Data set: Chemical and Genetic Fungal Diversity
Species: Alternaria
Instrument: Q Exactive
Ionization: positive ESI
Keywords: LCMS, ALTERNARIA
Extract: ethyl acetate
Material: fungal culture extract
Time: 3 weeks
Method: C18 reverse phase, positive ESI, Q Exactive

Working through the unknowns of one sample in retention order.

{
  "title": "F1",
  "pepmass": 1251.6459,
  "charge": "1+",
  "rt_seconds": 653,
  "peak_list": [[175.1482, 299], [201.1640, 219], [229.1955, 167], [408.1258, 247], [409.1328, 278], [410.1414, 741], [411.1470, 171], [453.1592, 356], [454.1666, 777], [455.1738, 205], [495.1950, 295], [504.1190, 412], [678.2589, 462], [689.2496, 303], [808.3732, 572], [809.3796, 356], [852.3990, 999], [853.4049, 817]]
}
Unassigned.

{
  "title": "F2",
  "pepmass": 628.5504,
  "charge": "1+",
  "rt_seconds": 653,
  "peak_list": [[57.0702, 323, "C4H9+"], [67.0544, 189, "C5H7+"], [69.0700, 155, "C5H9+"], [71.0856, 262, "C5H11+"], [81.0699, 335, "C6H9+"], [83.0856, 211, "C6H11+"], [85.1012, 174, "C6H13+"], [95.0856, 470, "C7H11+"], [97.1013, 192, "C7H13+"], [109.1013, 342, "C8H13+"], [123.1169, 156, "C9H15+"], [263.2360, 135], [313.2738, 999, "C19H37O3+"], [337.2737, 184, "C21H37O3+"], [355.2836, 210, "C21H39O4+"], [451.3774, 142], [575.5023, 427, "C37H67O4+"], [593.5144, 311, "C37H69O5+"]]
}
Likely formula C37H70O6 ([M+NH4]+, ion C37H74NO6+). Estimated probability 0.95.

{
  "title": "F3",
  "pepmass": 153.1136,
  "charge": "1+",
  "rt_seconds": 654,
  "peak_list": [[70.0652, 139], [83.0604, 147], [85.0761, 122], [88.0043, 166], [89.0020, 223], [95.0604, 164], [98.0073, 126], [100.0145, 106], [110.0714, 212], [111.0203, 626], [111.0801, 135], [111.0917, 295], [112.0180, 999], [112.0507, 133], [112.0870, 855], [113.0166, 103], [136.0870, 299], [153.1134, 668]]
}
The ion is C7H13N4+.

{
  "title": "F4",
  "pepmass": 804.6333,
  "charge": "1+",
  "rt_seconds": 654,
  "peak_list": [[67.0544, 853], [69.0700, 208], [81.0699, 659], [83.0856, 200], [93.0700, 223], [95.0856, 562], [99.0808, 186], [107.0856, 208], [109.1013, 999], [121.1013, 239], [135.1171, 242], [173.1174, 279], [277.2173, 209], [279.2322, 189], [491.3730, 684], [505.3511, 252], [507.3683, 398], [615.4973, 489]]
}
Small ions: 173.1174 C9H17O3+, 135.1171 C10H15+, 109.1013 C8H13+, 107.0856 C8H11+, 99.0808 C6H11O+, 95.0856 C7H11+, 93.0700 C7H9+, 83.0856 C6H11+, 81.0699 C6H9+, 69.0700 C5H9+, 67.0544 C5H7+.

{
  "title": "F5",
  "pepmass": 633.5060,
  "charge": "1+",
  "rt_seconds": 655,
  "peak_list": [[57.0702, 16, "C4H9+"], [62.0604, 8], [67.0545, 19, "C5H7+"], [69.0700, 13, "C5H9+"], [71.0858, 13, "C5H11+"], [81.0702, 26, "C6H9+"], [83.0853, 7, "C6H11+"], [95.0857, 19, "C7H11+"], [109.1012, 16, "C8H13+"], [306.2792, 6], [307.2830, 18], [313.2729, 29, "C19H37O3+"], [321.2402, 103, "C18H34NaO3+"], [322.2441, 7], [337.2739, 6, "C21H37O3+"], [377.2674, 15, "C21H38NaO4+"], [633.5063, 999, "precursor"]]
}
Ion formula probably C37H70NaO6+. Estimated probability 0.51.

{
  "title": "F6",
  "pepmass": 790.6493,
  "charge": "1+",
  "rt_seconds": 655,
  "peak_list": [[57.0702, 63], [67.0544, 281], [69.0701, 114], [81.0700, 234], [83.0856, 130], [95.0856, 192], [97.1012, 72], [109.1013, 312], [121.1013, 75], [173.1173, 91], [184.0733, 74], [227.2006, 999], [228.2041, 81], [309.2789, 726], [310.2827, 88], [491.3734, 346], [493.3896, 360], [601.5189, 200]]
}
Small ions: 173.1173 C9H17O3+, 109.1013 C8H13+, 97.1012 C7H13+, 95.0856 C7H11+, 83.0856 C6H11+, 81.0700 C6H9+, 69.0701 C5H9+, 67.0544 C5H7+, 57.0702 C4H9+.

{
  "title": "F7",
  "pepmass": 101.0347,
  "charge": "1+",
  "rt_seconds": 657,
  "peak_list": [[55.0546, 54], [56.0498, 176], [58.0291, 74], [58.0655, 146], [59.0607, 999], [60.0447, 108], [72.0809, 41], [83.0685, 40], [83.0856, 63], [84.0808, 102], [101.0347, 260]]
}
Likely formula C3H4N2O2 ([M+H]+, ion C3H5N2O2+). Some main peaks are unassigned, so the spectrum may be mixed.

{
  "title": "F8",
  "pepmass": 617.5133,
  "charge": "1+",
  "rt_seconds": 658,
  "peak_list": [[57.0702, 73, "C4H9+"], [67.0544, 217, "C5H7+"], [69.0700, 156, "C5H9+"], [81.0700, 285, "C6H9+"], [83.0856, 141, "C6H11+"], [93.0700, 131, "C7H9+"], [95.0856, 343, "C7H11+"], [97.1013, 103, "C7H13+"], [107.0854, 108, "C8H11+"], [109.1013, 169, "C8H13+"], [119.0856, 84, "C9H11+"], [121.1013, 164], [123.1169, 114, "C9H15+"], [135.1170, 129, "C10H15+"], [149.1326, 102, "C11H17+"], [339.2903, 78, "C21H39O3+"], [599.5029, 159, "C39H67O4+"], [617.5131, 999, "precursor"]]
}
Ion formula probably C39H69O5+.

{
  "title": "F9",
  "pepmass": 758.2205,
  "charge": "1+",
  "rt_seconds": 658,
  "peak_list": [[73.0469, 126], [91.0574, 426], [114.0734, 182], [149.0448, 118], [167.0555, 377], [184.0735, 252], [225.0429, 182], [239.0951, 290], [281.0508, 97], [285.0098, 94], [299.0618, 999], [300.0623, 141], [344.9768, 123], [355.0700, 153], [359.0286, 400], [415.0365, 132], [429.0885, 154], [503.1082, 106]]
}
Reads as siloxane background ion. Estimated probability 0.95.

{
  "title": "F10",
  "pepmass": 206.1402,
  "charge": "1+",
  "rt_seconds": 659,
  "peak_list": [[73.0649, 530], [97.0762, 188, "C5H9N2+"], [112.0871, 242, "C5H10N3+"], [115.9641, 202], [116.0529, 568], [122.0715, 268, "C6H8N3+"], [124.0870, 311, "C6H10N3+"], [137.0823, 375, "C6H9N4+"], [148.0868, 284, "C8H10N3+"], [163.0977, 268, "C8H11N4+"], [164.0928, 264, "C7H10N5+"], [164.1180, 215, "C9H14N3+"], [165.0771, 283], [165.1135, 574, "C8H13N4+"], [179.0925, 217], [188.0344, 997], [189.1136, 371, "C10H13N4+"], [206.1397, 999, "precursor"]]
}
The ion is C10H16N5+. Another ion of the same compound would help confirm this. Estimated probability 0.97.

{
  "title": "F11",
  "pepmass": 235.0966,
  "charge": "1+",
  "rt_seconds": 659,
  "peak_list": [[57.0702, 42, "C4H9+"], [110.0713, 47], [111.0914, 38], [112.0871, 59], [124.0870, 42], [136.0871, 39], [151.0978, 38], [161.0962, 96, "C11H13O+"], [174.0676, 62], [175.0755, 196, "C11H11O2+"], [177.1136, 47], [185.0600, 117, "C12H9O2+"], [189.0912, 261, "C12H13O2+"], [191.0704, 427, "C11H11O3+"], [217.0859, 645, "C13H13O3+"], [218.0888, 52], [218.1403, 41], [235.0965, 999, "precursor"]]
}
Likely formula C13H14O4 ([M+H]+, ion C13H15O4+). Estimated probability 0.80.

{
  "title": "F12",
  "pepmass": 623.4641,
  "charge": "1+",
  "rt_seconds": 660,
  "peak_list": [[177.0524, 140, "C8H10NaO3+"], [455.1998, 13], [469.4018, 298, "C30H54NaO2+"], [470.4051, 57], [623.4644, 999, "precursor"]]
}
Ion formula probably C38H64NaO5+. Another ion of the same compound would help confirm this. Estimated probability 0.76.

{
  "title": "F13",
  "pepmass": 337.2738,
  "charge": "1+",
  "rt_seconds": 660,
  "peak_list": [[55.0546, 171, "C4H7+"], [57.0338, 125, "C3H5O+"], [57.0701, 88, "C4H9+"], [67.0544, 336, "C5H7+"], [69.0700, 360, "C5H9+"], [81.0700, 476, "C6H9+"], [83.0856, 278, "C6H11+"], [93.0699, 142, "C7H9+"], [95.0856, 479, "C7H11+"], [97.1012, 184, "C7H13+"], [107.0858, 126, "C8H11+"], [109.1012, 237, "C8H13+"], [111.1169, 77, "C8H15+"], [121.1012, 101], [123.1169, 122, "C9H15+"], [133.1012, 82, "C10H13+"], [263.2377, 93, "C18H31O+"], [337.2734, 999, "precursor"]]
}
Probably MG 18:2, C21H38O4, as [M+H-H2O]+. Estimated probability 0.70.

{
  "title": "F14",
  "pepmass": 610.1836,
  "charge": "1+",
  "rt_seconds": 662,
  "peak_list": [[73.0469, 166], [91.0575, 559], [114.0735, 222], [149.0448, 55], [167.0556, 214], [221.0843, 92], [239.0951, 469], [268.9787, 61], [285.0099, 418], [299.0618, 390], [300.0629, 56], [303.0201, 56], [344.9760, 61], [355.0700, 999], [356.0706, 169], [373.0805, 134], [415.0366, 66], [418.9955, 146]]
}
Reads as siloxane background ion. Estimated probability 0.95.

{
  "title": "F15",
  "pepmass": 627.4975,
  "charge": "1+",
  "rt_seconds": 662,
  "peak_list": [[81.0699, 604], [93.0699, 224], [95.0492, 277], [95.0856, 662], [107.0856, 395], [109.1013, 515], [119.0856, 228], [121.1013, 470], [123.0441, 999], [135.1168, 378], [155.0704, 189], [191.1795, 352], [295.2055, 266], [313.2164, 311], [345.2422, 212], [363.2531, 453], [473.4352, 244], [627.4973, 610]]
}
Formula candidates: C40H67O5+, score 0.78. If right, neutral C40H66O5, [M+H]+. Assuming C40H67O5+: fragments: 473.4352 C32H57O2+, 363.2531 C22H35O4+, 345.2422 C22H33O3+, 313.2164 C21H29O2+, 295.2055 C21H27O+, 191.1795 C14H23+, 155.0704 C8H11O3+, 135.1168 C10H15+, 123.0441 C7H7O2+, 119.0856 C9H11+, 109.1013 C8H13+, 107.0856 C8H11+, 95.0856 C7H11+, 95.0492 C6H7O+, 93.0699 C7H9+, 81.0699 C6H9+.

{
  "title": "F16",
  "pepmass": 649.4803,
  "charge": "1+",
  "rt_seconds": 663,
  "peak_list": [[177.0522, 150], [481.2507, 20], [495.4177, 351, "C29H60KO3+"], [496.4200, 65], [649.4794, 999, "precursor"]]
}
Ion formula probably C37H70KO6+. Another ion of the same compound would help confirm this. Estimated probability 0.55.

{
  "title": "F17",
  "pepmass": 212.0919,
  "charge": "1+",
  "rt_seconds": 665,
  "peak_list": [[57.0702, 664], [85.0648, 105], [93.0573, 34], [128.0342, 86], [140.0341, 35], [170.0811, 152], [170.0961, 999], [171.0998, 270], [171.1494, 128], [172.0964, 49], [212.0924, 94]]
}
The ion is C10H14NO4+. Some main peaks are unassigned, so the spectrum may be mixed.

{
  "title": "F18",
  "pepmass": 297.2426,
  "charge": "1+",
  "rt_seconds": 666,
  "peak_list": [[67.0545, 212, "C5H7+"], [69.0701, 161, "C5H9+"], [71.0856, 271, "C5H11+"], [81.0699, 378, "C6H9+"], [83.0855, 150, "C6H11+"], [95.0856, 397, "C7H11+"], [97.1013, 156, "C7H13+"], [99.0805, 317, "C6H11O+"], [107.0857, 138, "C8H11+"], [109.1012, 188, "C8H13+"], [116.0528, 143], [121.1011, 143], [123.1168, 130, "C9H15+"], [135.1170, 210, "C10H15+"], [147.1167, 137, "C11H15+"], [256.2637, 999], [261.2225, 195], [279.2321, 601, "C18H31O2+"]]
}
The ion is C18H33O3+. Estimated probability 1.00.

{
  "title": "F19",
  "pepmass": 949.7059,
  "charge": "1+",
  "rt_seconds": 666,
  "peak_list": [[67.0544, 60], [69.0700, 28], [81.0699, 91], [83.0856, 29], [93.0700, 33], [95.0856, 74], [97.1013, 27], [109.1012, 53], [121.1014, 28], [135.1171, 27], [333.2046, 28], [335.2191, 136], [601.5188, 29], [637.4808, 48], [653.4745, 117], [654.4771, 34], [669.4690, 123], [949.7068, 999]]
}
Small ions: 135.1171 C10H15+, 109.1012 C8H13+, 97.1013 C7H13+, 95.0856 C7H11+, 93.0700 C7H9+, 83.0856 C6H11+, 81.0699 C6H9+, 69.0700 C5H9+, 67.0544 C5H7+.

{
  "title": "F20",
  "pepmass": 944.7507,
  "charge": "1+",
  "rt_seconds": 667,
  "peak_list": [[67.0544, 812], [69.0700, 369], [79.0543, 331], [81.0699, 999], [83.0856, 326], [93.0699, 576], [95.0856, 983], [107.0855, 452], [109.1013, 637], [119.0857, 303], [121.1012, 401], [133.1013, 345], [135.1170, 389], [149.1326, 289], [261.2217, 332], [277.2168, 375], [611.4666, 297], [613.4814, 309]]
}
Small ions: 149.1326 C11H17+, 135.1170 C10H15+, 133.1013 C10H13+, 119.0857 C9H11+, 109.1013 C8H13+, 107.0855 C8H11+, 95.0856 C7H11+, 93.0699 C7H9+, 83.0856 C6H11+, 81.0699 C6H9+, 79.0543 C6H7+, 69.0700 C5H9+, 67.0544 C5H7+.

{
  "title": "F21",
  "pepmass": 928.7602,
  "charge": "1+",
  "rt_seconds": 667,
  "peak_list": [[67.0544, 819, "C5H7+"], [69.0700, 322, "C5H9+"], [79.0543, 356, "C6H7+"], [81.0700, 999, "C6H9+"], [83.0855, 282, "C6H11+"], [91.0543, 263, "C7H7+"], [93.0700, 572, "C7H9+"], [95.0856, 966, "C7H11+"], [107.0855, 447, "C8H11+"], [109.1013, 632, "C8H13+"], [119.0857, 308, "C9H11+"], [121.1012, 472], [133.1013, 357, "C10H13+"], [135.1169, 388, "C10H15+"], [277.2163, 556, "C18H29O2+"], [599.5029, 383, "C39H67O4+"], [613.4813, 504, "C39H65O5+"], [615.4970, 287, "C39H67O5+"]]
}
Ion formula probably C57H102NO8+.

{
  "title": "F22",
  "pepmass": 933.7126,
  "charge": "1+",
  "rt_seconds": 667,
  "peak_list": [[67.0544, 73, "C5H7+"], [69.0700, 37, "C5H9+"], [79.0543, 31, "C6H7+"], [81.0700, 80, "C6H9+"], [83.0856, 44, "C6H11+"], [93.0699, 40, "C7H9+"], [95.0856, 79, "C7H11+"], [107.0857, 37, "C8H11+"], [109.1013, 53, "C8H13+"], [121.1014, 38], [135.1169, 34, "C10H15+"], [317.2090, 88, "C18H30NaO3+"], [335.2190, 87, "C18H32NaO4+"], [615.4980, 32], [637.4805, 79, "C39H66NaO5+"], [651.4584, 65, "C39H64NaO6+"], [653.4745, 126, "C39H66NaO6+"], [933.7145, 999, "precursor"]]
}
Ion formula probably C57H98NaO8+.

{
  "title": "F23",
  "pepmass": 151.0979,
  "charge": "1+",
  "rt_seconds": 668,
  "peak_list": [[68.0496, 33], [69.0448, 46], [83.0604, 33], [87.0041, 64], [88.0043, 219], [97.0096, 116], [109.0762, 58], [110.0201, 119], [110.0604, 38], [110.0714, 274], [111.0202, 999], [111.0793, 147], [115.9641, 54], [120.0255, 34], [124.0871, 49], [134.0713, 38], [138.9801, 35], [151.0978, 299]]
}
Ion formula probably C7H11N4+. Some main peaks are unassigned, so the spectrum may be mixed.

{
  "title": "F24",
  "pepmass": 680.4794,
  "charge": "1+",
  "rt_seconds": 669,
  "peak_list": [[57.0703, 96, "C4H9+"], [327.0779, 58, "C18H16O4P+"], [383.1405, 274, "C22H24O4P+"], [384.1447, 33], [439.2032, 598, "C26H32O4P+"], [440.2065, 104], [495.2660, 999, "C30H40O4P+"], [496.2695, 187], [551.3292, 429, "C34H48O4P+"], [552.3323, 93], [607.3912, 424, "C38H56O4P+"], [608.3948, 106], [663.4534, 363, "C42H64O4P+"], [664.4566, 110]]
}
Likely Tris(2,4-di-tert-butylphenyl)phosphate, CC(C)(C)c1ccc(OP(=O)(Oc2ccc(C(C)(C)C)cc2C(C)(C)C)Oc2ccc(C(C)(C)C)cc2C(C)(C)C)c(C(C)(C)C)c1 (C42H63O4P, [M+NH4]+). Class: Organic phosphoric acids and derivatives. Estimated probability 0.86.
Ranked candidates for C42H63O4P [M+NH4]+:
Tris(2,4-di-tert-butylphenyl)phosphate, CC(C)(C)c1ccc(OP(=O)(Oc2ccc(C(C)(C)C)cc2C(C)(C)C)Oc2ccc(C(C)(C)C)cc2C(C)(C)C)c(C(C)(C)C)c1 0.86
other 0.14

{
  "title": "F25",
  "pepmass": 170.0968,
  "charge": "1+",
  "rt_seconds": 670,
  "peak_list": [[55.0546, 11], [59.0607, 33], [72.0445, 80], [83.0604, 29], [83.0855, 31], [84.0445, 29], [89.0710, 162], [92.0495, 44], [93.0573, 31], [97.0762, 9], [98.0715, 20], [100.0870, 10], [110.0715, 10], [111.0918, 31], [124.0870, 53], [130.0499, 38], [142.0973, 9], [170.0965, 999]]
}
Ion formula probably C12H12N+.
